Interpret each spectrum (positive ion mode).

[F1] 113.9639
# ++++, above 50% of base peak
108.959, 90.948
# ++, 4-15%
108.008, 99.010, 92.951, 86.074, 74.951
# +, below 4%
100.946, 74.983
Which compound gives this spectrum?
Probably not a sample metabolite as such: iron adduct ion, FeC2H4NO+. RT 6.4 min.

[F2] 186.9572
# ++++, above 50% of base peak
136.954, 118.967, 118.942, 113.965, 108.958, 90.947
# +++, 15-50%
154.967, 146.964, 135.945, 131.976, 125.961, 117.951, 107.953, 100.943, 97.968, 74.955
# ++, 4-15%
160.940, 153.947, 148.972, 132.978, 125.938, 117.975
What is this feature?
Reads as inorganic or metal-containing ion. A better scan would help confirm this. RT 6.8 min.

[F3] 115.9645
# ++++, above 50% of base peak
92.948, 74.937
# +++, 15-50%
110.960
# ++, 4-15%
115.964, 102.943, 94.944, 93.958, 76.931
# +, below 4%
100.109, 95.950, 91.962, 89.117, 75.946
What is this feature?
Reads as inorganic or metal-containing ion. RT 6.2 min.

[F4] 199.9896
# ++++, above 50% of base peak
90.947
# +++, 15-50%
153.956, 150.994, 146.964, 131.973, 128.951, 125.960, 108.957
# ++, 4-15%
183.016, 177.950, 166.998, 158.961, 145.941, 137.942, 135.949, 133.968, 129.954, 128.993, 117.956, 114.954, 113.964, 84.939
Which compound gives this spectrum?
Reads as inorganic or metal-containing ion. A better scan would help confirm this. RT 6.8 min.

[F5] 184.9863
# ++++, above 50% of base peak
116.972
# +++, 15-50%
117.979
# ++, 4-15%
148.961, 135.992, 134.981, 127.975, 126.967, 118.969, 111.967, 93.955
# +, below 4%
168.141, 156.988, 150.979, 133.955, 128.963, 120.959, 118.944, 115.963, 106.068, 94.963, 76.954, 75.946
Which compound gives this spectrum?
Reads as inorganic or metal-containing ion. RT 6.2 min.

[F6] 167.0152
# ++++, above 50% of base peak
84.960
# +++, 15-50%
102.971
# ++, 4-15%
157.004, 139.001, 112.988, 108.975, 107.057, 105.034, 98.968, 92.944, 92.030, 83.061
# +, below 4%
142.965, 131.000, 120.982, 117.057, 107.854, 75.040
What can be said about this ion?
Reads as inorganic or metal-containing ion. RT 6.8 min.

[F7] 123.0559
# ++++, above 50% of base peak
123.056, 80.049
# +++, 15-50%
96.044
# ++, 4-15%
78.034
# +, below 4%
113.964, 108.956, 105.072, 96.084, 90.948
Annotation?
Likely Nicotinamide, NC(=O)c1cccnc1 (C6H6N2O, [M+H]+). Class: Pyridines and derivatives. RT 6.8 min.
Structure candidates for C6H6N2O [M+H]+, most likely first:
  Nicotinamide, NC(=O)c1cccnc1 88%
  other 12%
Annotated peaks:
  m/z 78.034 C5H4N+ (CH3NO lost)
  m/z 80.049 C5H6N+ (HNCO lost)
  m/z 96.044 C5H6NO+ (HCN lost)
  m/z 123.056 C6H7N2O+ (precursor)

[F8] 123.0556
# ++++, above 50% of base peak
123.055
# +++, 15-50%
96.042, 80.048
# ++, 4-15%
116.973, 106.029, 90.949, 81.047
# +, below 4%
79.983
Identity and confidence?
Best ion formula, uncertain: C6H7N2O+. A better scan would help confirm this. RT 6.3 min.

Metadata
Organism or sample type: Mus musculus
Instrument: maXis
Health: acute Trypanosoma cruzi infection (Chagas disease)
Material: heart tissue
Project: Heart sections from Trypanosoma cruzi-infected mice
